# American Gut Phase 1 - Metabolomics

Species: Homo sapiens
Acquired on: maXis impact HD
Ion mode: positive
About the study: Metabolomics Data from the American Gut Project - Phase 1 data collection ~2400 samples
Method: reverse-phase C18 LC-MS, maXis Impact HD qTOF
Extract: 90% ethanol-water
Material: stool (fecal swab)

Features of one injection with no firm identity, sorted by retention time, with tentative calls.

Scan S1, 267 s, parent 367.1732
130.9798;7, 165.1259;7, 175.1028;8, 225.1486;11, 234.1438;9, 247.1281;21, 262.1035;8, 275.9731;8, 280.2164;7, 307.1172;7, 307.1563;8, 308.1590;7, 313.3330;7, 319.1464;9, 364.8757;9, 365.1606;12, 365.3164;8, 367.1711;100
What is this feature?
Ion formula probably C17H28NaO7+. A better scan would help confirm this.

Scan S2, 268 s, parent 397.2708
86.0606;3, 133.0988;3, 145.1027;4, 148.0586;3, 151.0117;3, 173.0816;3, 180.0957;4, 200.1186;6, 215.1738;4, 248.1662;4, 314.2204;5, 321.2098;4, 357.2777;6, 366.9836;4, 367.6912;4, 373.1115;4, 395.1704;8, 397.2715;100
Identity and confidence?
Ion formula probably C26H37O3+. A better scan would help confirm this.

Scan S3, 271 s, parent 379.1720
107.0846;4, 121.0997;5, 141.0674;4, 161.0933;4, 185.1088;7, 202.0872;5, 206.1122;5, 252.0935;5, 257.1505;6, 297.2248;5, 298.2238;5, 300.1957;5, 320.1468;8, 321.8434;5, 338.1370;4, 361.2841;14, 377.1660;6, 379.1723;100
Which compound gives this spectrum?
Ion formula probably C18H28NaO7+. A better scan would help confirm this.

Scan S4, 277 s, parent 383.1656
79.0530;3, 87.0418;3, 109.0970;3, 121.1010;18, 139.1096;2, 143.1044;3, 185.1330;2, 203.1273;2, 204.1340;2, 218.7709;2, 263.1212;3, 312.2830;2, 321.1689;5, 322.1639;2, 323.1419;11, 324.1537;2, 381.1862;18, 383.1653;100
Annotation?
Ion formula probably C17H28NaO8+. A better scan would help confirm this.

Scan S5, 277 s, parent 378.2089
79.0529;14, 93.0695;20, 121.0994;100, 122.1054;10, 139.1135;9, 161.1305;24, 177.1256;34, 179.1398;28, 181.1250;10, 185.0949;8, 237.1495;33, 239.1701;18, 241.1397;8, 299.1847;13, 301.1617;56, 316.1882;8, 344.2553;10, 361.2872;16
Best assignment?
Ion formula probably C21H32NO3S+. A better scan would help confirm this. Much of the strong signal is not assigned to this ion.

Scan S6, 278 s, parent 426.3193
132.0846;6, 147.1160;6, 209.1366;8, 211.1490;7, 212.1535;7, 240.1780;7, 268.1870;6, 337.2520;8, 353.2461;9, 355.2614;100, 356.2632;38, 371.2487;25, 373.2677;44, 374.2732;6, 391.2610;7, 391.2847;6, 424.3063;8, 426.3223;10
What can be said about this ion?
[M+NH4]+ of C24H40O5; a weak lead is cholic acid, CC(CCC(=O)O)C1CCC2C3C(O)CC4CC(O)CCC4(C)C3CC(O)C12C or something close to it.

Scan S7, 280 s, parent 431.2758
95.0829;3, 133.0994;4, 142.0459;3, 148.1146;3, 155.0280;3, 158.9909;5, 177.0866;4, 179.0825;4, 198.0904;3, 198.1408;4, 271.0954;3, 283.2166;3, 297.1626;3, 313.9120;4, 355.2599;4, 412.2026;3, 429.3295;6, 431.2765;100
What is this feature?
Ion formula probably C24H40NaO5+. A better scan would help confirm this.

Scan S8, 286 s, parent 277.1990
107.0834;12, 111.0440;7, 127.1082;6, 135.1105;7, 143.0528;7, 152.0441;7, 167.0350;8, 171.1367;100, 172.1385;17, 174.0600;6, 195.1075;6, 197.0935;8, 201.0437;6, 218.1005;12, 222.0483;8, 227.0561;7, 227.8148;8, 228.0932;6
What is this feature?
Ion formula probably C14H29O5+. A better scan would help confirm this. (p = 0.77).
Annotated peaks: 111.0440 = C6H7O2+; 171.1367 = C10H19O2+

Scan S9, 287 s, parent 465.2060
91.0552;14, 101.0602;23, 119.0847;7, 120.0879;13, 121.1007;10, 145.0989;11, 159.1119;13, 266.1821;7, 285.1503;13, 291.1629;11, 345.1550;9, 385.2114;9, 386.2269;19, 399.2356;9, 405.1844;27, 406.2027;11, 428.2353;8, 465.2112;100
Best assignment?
Ion formula probably C22H34NaO9+. A better scan would help confirm this.

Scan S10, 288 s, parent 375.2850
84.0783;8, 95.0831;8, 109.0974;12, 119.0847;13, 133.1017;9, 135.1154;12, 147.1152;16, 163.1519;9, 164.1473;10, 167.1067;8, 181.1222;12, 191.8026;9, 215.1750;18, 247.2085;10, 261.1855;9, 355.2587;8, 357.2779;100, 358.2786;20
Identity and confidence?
By mass alone: 133.1017 C10H13+, 119.0847 C9H11+.

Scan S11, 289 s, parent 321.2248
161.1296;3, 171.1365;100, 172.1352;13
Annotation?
The ion is C16H33O6+. A better scan would help confirm this.

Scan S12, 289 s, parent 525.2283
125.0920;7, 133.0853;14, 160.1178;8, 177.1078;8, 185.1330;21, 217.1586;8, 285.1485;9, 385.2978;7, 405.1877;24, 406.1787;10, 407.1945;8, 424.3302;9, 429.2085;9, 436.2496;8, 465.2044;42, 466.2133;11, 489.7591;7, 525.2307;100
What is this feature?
Ion formula probably C24H38NaO11+. A better scan would help confirm this.

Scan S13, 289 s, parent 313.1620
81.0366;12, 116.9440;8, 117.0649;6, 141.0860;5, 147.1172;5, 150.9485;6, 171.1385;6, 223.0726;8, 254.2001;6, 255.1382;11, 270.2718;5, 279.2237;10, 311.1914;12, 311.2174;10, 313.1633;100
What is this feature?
Ion formula probably C14H26NaO6+. Another ion of the same compound would help confirm this.

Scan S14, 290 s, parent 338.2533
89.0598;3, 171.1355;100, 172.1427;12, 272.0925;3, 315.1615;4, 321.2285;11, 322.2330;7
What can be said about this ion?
The ion is C16H36NO6+. Another ion of the same compound would help confirm this. Much of the strong signal is not assigned to this ion.

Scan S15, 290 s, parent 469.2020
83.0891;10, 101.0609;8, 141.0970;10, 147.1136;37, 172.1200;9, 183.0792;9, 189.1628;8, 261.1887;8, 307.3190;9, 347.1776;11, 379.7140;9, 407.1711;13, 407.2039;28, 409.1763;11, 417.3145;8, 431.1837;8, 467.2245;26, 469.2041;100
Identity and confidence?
Ion formula probably C21H34NaO10+. A better scan would help confirm this.

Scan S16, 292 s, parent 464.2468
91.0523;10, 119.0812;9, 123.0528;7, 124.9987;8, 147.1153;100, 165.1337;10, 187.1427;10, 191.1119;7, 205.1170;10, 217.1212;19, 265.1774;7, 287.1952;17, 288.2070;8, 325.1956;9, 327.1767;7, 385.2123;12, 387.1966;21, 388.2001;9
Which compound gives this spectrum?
Ion formula probably C21H38NO10+. A better scan would help confirm this. Much of the strong signal is not assigned to this ion.

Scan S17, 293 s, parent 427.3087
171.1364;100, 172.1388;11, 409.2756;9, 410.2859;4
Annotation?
Candidate ion formulas, none certain: C25H39N4O2+ (score 0.14, explains 51%); C22H43N4O2S+ (score 0.11, explains 68%).

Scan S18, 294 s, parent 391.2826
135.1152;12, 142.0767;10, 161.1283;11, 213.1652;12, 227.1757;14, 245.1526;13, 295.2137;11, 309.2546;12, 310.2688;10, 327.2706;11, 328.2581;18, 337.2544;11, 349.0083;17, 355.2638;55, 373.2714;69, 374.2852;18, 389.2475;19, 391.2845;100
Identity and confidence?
Ion formula probably C24H39O4+.

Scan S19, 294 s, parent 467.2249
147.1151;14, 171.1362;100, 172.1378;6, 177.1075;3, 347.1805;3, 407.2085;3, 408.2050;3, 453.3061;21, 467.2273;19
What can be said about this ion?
Ion formula probably C22H36NaO9+. A better scan would help confirm this. Much of the strong signal is not assigned to this ion.

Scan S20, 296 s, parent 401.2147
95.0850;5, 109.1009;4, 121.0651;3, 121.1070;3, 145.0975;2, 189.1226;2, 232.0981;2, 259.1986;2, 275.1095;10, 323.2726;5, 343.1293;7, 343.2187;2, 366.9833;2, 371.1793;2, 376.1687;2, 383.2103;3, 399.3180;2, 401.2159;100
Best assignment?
The ion is C18H34NaO8+. A better scan would help confirm this.

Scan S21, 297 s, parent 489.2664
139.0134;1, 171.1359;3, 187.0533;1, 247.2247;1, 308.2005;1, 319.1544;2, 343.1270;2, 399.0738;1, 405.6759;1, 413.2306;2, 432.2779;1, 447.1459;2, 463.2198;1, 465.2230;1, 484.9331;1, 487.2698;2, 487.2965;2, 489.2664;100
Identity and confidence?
Ion formula probably C22H42NaO10+. A better scan would help confirm this.

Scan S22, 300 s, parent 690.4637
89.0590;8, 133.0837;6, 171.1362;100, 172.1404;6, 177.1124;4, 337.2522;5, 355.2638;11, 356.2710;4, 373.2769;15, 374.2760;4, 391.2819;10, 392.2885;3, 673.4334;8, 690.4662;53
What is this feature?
The ion is C32H68NO14+. Much of the strong signal is not assigned to this ion.

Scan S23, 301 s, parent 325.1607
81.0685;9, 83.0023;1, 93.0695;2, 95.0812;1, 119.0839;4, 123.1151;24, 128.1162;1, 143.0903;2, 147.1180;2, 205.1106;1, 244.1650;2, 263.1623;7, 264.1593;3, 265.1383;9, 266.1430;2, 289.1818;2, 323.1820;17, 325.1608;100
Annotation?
Ion formula probably C15H26NaO6+. A better scan would help confirm this.

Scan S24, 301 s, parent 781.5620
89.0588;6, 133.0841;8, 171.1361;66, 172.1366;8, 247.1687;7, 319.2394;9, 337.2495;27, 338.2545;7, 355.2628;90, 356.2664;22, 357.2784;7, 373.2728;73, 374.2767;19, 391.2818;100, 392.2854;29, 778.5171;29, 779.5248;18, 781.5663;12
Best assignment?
The ion is C48H77O8+. A better scan would help confirm this. (p = 0.97).
Annotated peaks: 247.1687 = C16H23O2+; 319.2394 = C24H31+; 355.2628 = C24H35O2+; 357.2784 = C24H37O2+; 373.2728 = C24H37O3+; 391.2818 = C24H39O4+; 781.5663 = C48H77O8+ precursor

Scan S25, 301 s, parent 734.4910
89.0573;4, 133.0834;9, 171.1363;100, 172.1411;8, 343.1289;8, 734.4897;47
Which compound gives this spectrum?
Ion formula probably C34H72NO15+. Another ion of the same compound would help confirm this.
